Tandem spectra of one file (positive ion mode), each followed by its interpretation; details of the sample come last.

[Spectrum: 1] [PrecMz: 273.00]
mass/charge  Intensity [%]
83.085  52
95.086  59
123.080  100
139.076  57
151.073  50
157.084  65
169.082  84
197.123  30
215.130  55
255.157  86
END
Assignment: Reads as inorganic or metal-containing ion. This scan alone may not settle the call. Estimated probability 0.78. RT = 9.0 min

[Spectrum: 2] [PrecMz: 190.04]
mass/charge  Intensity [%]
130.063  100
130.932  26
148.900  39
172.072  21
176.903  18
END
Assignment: Reads as inorganic or metal-containing ion. This scan alone may not settle the call. Estimated probability 0.78. RT = 9.0 min

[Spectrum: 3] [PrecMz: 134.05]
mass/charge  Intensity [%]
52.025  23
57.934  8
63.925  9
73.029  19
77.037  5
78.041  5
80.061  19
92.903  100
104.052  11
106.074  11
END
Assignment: Reads as inorganic or metal-containing ion. This scan alone may not settle the call. Estimated probability 0.78. RT = 9.0 min

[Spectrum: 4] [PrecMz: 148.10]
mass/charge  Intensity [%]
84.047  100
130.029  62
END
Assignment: Reads as inorganic or metal-containing ion. This scan alone may not settle the call. Estimated probability 0.78. RT = 9.0 min

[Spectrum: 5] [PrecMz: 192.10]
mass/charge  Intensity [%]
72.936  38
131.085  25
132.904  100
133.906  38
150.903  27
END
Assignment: Reads as inorganic or metal-containing ion. This scan alone may not settle the call. Estimated probability 0.78. RT = 9.0 min

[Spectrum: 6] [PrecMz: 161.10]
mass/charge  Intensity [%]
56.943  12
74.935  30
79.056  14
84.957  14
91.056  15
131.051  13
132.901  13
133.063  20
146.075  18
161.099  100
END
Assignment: Reads as inorganic or metal-containing ion. This scan alone may not settle the call. Estimated probability 0.78. RT = 9.0 min

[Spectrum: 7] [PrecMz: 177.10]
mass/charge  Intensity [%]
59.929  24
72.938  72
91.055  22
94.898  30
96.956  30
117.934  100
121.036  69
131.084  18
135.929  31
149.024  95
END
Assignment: Reads as inorganic or metal-containing ion. This scan alone may not settle the call. Estimated probability 0.78. RT = 9.0 min

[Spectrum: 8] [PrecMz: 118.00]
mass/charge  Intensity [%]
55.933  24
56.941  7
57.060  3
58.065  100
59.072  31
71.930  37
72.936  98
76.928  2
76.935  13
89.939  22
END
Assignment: Reads as inorganic or metal-containing ion. Estimated probability 0.80. RT = 9.0 min

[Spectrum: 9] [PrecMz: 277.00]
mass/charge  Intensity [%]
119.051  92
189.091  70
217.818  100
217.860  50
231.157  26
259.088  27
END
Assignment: Reads as inorganic or metal-containing ion. This scan alone may not settle the call. Estimated probability 0.78. RT = 9.1 min

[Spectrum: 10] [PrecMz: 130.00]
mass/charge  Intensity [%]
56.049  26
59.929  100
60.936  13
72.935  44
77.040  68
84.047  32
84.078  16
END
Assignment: Reads as inorganic or metal-containing ion. This scan alone may not settle the call. Estimated probability 0.78. RT = 9.1 min

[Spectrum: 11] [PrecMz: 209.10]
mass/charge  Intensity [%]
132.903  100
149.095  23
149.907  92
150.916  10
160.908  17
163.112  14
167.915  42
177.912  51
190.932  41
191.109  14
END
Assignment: Reads as inorganic or metal-containing ion. Estimated probability 0.80. RT = 9.1 min

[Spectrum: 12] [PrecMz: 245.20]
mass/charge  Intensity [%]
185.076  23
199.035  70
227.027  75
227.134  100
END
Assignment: Reads as inorganic or metal-containing ion. This scan alone may not settle the call. Estimated probability 0.78. RT = 9.1 min

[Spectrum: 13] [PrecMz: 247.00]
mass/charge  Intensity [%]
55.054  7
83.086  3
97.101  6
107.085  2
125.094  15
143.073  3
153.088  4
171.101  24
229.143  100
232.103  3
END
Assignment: Fragments with one fitting formula: 55.054 C4H7+. RT = 9.1 min

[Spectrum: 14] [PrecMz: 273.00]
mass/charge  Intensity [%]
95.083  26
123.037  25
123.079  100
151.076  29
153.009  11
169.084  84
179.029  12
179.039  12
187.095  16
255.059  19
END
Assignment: Reads as inorganic or metal-containing ion. This scan alone may not settle the call. Estimated probability 0.78. RT = 9.1 min

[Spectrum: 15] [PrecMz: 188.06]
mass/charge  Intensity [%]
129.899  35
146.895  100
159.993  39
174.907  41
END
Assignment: Reads as inorganic or metal-containing ion. This scan alone may not settle the call. Estimated probability 0.78. RT = 9.1 min

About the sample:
Organism: Mus musculus
MS platform: ABI Sciex 5600 TripleTOF
Study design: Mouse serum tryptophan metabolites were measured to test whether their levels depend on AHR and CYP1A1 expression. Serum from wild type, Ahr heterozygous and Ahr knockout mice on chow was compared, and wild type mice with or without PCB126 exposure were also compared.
Material: serum
Treatment: none (chow diet)
Genotype: wild type
Sample: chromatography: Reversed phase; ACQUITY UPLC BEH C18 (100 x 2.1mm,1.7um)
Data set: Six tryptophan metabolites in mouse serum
